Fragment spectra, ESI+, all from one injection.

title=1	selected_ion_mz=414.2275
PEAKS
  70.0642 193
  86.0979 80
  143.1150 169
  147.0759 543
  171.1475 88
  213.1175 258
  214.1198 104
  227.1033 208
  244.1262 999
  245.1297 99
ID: Tentative composition C24H32NO5+. This ion alone may not settle the call. Some main peaks are unassigned, so the spectrum may be mixed. Elutes at 1.8 min.

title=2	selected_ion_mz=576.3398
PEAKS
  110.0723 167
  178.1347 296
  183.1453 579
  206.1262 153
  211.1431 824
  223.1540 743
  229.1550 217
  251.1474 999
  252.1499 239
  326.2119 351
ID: Tentative composition C29H46N5O7+. This ion alone may not settle the call. Estimated probability 0.67. Elutes at 2.5 min.
Assigned peaks: 326.2119 C21H28NO2+; 229.1550 C11H21N2O3+; 211.1431 C11H19N2O2+; 178.1347 C10H16N3+; 110.0723 C5H8N3+

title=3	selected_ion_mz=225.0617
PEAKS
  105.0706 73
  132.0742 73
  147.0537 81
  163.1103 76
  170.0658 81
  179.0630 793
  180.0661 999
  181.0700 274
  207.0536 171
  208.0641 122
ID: Tentative composition C8H9N4O4+. Elutes at 3.6 min.

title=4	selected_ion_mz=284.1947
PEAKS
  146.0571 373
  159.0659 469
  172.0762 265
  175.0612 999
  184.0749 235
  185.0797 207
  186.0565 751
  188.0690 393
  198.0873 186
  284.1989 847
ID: Probably not a sample metabolite as such: calcium adduct ion, CaC13H30N3O+. Estimated probability 0.91. Elutes at 4.6 min.

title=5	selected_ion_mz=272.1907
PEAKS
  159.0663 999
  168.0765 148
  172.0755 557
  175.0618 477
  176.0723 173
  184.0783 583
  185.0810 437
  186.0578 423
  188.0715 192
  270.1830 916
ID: Probably not a sample metabolite as such: magnesium adduct ion, MgC13H27N3Na+. Estimated probability 0.73. Elutes at 4.7 min.

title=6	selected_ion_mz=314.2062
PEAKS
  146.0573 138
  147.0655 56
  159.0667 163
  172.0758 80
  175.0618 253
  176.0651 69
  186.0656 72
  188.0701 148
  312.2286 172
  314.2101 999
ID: Probably not a sample metabolite as such: magnesium adduct ion, MgC16H33NOCl+. Estimated probability 0.64. Elutes at 5.0 min.

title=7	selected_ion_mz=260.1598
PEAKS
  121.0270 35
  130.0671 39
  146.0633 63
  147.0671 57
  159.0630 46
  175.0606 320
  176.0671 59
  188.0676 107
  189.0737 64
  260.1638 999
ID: Probably not a sample metabolite as such: calcium adduct ion, CaC14H24N2+. Estimated probability 0.55. Elutes at 5.0 min.

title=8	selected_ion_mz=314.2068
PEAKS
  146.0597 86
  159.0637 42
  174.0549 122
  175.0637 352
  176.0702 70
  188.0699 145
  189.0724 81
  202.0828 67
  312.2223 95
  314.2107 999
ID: Probably not a sample metabolite as such: magnesium adduct ion, MgC16H33NOCl+. Estimated probability 0.64. Elutes at 5.1 min.

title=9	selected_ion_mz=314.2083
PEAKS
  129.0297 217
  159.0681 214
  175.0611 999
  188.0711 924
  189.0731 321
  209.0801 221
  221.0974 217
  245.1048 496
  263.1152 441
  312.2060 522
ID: Tentative composition C20H28NO2+. Elutes at 5.2 min.

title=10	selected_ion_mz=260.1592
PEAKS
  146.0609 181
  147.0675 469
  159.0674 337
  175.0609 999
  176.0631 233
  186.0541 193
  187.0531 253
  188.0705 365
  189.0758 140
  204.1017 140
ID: Probably not a sample metabolite as such: calcium adduct ion, CaC14H24N2+. Estimated probability 0.55. Elutes at 5.4 min.

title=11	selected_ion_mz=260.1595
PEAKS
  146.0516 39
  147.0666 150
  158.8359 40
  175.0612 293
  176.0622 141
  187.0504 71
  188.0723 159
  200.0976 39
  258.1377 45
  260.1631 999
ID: Probably not a sample metabolite as such: calcium adduct ion, CaC14H24N2+. Estimated probability 0.55. Elutes at 5.5 min.

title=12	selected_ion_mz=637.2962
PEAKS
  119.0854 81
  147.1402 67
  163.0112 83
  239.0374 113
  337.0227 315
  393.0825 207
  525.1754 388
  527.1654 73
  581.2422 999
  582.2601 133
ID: [M+Na]+ of C23H46N6O13; a weak lead is Neomycin, NCC1OC(OC2C(CO)OC(OC3C(O)C(N)CC(N)C3OC3OC(CN)C(O)C(O)C3N)C2O)C(N)C(O)C1O or something close to it. Estimated probability 0.56. Elutes at 6.3 min.
Candidates for C23H46N6O13 [M+Na]+, with the chance of each: Neomycin, NCC1OC(OC2C(CO)OC(OC3C(O)C(N)CC(N)C3OC3OC(CN)C(O)C(O)C3N)C2O)C(N)C(O)C1O 0.56; something else 0.44
Assigned peaks: 581.2422 C19H38N6NaO13+ (loss of C4H8); 525.1754 C15H30N6NaO13+; 119.0854 C9H11+

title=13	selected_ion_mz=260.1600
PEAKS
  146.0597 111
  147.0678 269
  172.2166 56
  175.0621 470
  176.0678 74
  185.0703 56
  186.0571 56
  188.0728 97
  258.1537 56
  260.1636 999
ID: Probably not a sample metabolite as such: calcium adduct ion, CaC14H24N2+. Estimated probability 0.55. Elutes at 6.6 min.

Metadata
Sample origin: Pseudomonas aeruginosa
MS platform: microTOF LC
Preparation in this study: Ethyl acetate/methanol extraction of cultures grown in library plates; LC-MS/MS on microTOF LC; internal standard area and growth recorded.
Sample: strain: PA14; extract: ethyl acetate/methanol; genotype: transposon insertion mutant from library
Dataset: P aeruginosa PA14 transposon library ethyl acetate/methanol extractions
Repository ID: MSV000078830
